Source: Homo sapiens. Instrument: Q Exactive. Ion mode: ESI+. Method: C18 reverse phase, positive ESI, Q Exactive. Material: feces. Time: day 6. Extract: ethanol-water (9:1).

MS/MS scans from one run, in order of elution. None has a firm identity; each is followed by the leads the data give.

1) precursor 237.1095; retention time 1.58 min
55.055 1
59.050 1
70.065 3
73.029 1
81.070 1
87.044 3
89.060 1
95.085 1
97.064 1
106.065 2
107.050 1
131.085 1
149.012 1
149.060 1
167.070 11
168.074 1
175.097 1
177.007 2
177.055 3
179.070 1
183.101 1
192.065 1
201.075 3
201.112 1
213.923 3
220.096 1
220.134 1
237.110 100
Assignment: Low-mass fragments fit 106.065 C7H8N+, 95.085 C7H11+, 89.060 C4H9O2+, 87.044 C4H7O2+, 81.070 C6H9+, 73.029 C3H5O2+, 70.065 C4H8N+, 59.050 C3H7O+, 55.055 C4H7+.

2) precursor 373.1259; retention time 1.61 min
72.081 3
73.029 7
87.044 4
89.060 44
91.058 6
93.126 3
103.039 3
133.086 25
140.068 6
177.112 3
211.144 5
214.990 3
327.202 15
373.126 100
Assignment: Tentative composition C18H22NaO7+. Another ion of the same compound would help confirm this. (p = 0.64).
Peak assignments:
- 73.029: C3H5O2+
- 87.044: C4H7O2+
- 89.060: C4H9O2+
- 103.039: C4H7O3+
- 133.086: C6H13O3+
- 177.112: C8H17O4+
- 373.126: C18H22NaO7+ (precursor)

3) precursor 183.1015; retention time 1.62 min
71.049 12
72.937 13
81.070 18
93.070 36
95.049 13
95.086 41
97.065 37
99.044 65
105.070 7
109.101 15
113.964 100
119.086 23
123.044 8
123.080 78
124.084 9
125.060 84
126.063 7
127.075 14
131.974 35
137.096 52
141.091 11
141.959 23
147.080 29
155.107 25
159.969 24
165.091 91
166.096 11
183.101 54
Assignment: Likely formula C10H14O3 ([M+H]+, ion C10H15O3+). (p = 0.85).
Peak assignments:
- 71.049: C4H7O+
- 81.070: C6H9+
- 93.070: C7H9+ (C3H6O3 lost)
- 95.049: C6H7O+ (C4H8O2 lost)
- 95.086: C7H11+ (C3H4O3 lost)
- 97.065: C6H9O+ (C4H6O2 lost)
- 99.044: C5H7O2+ (C5H8O lost)
- 105.070: C8H9+ (C2H6O3 lost)
- 109.101: C8H13+ (C2H2O3 lost)
- 119.086: C9H11+ (CH2O2 + H2O lost)
- 123.044: C7H7O2+ (C3H8O lost)
- 123.080: C8H11O+ (C2H4O2 lost)
- 125.060: C7H9O2+ (C3H6O lost)
- 127.075: C7H11O2+ (C3H4O lost)
- 137.096: C9H13O+ (CH2O2 lost)
- 141.091: C8H13O2+ (C2H2O lost)
- 147.080: C10H11O+ (2 H2O lost)
- 155.107: C9H15O2+ (CO lost)
- 165.091: C10H13O2+ (H2O lost)
- 183.101: C10H15O3+ (precursor)

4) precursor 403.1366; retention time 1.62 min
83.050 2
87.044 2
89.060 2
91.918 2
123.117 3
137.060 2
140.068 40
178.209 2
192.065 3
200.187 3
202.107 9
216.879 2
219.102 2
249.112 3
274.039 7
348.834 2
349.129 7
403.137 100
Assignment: Tentative composition C19H24NaO8+. Another ion of the same compound would help confirm this.

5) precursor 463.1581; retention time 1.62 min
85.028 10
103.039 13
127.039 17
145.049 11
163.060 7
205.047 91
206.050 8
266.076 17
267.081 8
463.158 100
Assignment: Tentatively COc1cc(C(O)C(CO)Oc2c(OC)cc(C(O)C(O)CO)cc2OC)ccc1O (C21H28O10, [M+Na]+). This scan alone may not settle the call. (p = 0.55).
Chance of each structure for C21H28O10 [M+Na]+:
- COc1cc(C(O)C(CO)Oc2c(OC)cc(C(O)C(O)CO)cc2OC)ccc1O (55%)
- none of these (45%)
Peak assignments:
- 85.028: C4H5O2+
- 103.039: C4H7O3+
- 127.039: C6H7O3+
- 145.049: C6H9O4+
- 163.060: C6H11O5+
- 205.047: C9H10NaO4+
- 266.076: C11H15NaO6+•
- 463.158: C21H28NaO10+ (precursor)

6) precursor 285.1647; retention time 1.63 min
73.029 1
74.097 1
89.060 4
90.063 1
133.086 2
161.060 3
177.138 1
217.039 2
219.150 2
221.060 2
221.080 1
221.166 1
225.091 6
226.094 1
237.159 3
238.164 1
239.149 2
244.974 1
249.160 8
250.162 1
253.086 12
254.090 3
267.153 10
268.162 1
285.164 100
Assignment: Precursor loses H2O to 267.153. Low-mass fragments fit 89.060 C4H9O2+, 74.097 C4H12N+, 73.029 C3H5O2+.

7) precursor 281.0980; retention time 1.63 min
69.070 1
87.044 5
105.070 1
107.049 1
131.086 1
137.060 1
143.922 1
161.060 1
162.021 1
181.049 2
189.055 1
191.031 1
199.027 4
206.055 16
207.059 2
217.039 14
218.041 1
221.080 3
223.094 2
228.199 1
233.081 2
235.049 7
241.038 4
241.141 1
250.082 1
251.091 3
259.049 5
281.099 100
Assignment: Low-mass fragments fit 87.044 C4H7O2+, 69.070 C5H9+.

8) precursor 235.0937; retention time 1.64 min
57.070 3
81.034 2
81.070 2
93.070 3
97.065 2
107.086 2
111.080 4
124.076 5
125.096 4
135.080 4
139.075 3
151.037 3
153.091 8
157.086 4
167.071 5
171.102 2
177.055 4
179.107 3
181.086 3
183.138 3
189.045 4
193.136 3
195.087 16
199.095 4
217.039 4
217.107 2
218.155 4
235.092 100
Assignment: Low-mass fragments fit 107.086 C8H11+, 93.070 C7H9+, 81.070 C6H9+, 57.070 C4H9+.

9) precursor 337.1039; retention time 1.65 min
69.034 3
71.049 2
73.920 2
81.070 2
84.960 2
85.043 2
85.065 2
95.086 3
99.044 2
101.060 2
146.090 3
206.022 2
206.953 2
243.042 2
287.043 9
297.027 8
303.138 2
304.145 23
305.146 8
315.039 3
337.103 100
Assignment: Tentative composition C15H22KO6+. Another ion of the same compound would help confirm this.

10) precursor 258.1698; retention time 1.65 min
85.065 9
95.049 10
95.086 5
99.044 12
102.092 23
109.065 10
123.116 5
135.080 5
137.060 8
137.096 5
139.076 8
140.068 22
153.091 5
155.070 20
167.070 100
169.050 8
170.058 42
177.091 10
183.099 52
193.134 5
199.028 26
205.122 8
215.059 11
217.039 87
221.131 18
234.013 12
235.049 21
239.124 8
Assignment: Tentative composition C13H24NO4+. This scan alone may not settle the call. Some main peaks are unassigned, so the spectrum may be mixed.

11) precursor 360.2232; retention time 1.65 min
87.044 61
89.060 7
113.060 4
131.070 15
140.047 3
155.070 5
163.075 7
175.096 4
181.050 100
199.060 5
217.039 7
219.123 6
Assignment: Tentative composition C14H34NO9+. (p = 0.58).
Peak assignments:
- 87.044: C4H7O2+
- 89.060: C4H9O2+
- 113.060: C6H9O2+
- 131.070: C6H11O3+
- 155.070: C8H11O3+
- 163.075: C10H11O2+
- 175.096: C8H15O4+
- 181.050: C9H9O4+

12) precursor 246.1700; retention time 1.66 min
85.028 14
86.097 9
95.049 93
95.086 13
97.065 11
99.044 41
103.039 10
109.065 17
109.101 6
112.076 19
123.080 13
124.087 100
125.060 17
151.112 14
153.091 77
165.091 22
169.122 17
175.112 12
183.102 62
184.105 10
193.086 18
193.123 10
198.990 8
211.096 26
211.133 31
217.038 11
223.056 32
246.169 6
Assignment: Likely formula C12H20O4 ([M+NH4]+, ion C12H24NO4+). (p = 0.93).
Peak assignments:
- 85.028: C4H5O2+
- 95.049: C6H7O+
- 95.086: C7H11+
- 97.065: C6H9O+
- 99.044: C5H7O2+
- 103.039: C4H7O3+
- 109.065: C7H9O+
- 109.101: C8H13+
- 123.080: C8H11O+
- 125.060: C7H9O2+
- 151.112: C10H15O+ (C2H9NO3 lost)
- 153.091: C9H13O2+ (C3H11NO2 lost)
- 165.091: C10H13O2+ (C2H11NO2 lost)
- 169.122: C10H17O2+ (C2H7NO2 lost)
- 175.112: C12H15O+ (H9NO3 lost)
- 183.102: C10H15O3+ (C2H9NO lost)
- 193.123: C12H17O2+ (2 H2O + NH3 lost)
- 211.133: C12H19O3+ (H2O + NH3 lost)
- 246.169: C12H24NO4+ (precursor)

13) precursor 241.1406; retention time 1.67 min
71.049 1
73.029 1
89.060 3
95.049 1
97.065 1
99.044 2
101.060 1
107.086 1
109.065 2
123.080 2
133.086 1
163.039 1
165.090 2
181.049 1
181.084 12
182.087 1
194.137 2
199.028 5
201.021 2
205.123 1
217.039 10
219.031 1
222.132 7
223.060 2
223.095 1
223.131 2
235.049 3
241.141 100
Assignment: Tentative composition C11H22NaO4+. Another ion of the same compound would help confirm this.

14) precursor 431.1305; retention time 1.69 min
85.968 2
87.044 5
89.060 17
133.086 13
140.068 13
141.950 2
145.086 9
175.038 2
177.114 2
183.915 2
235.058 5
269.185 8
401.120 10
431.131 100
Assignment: Tentative composition C20H24NaO9+. Another ion of the same compound would help confirm this. (p = 0.51).
Peak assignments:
- 87.044: C4H7O2+
- 89.060: C4H9O2+
- 133.086: C6H13O3+
- 145.086: C7H13O3+
- 175.038: C8H8NaO3+
- 235.058: C10H12NaO5+
- 401.120: C19H22NaO8+ (CH2O lost)
- 431.131: C20H24NaO9+ (precursor)

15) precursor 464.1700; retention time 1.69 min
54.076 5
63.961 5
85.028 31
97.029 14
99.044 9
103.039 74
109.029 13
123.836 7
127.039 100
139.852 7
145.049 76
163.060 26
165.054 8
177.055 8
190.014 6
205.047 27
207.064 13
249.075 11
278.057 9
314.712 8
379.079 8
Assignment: Candidate ion formulas, none certain: C26H26NO7+, score 0.58; C19H31NO10P+, score 0.28. If right, neutral C26H25NO7, [M+H]+. Under C26H26NO7+: assigned ions: 379.079 C21H15O7+, 249.075 C13H13O5+, 207.064 C11H11O4+, 177.055 C10H9O3+, 165.054 C9H9O3+, 163.060 C6H11O5+, 145.049 C6H9O4+, 127.039 C6H7O3+, 109.029 C6H5O2+, 103.039 C4H7O3+, 99.044 C5H7O2+, 97.029 C5H5O2+, 85.028 C4H5O2+.
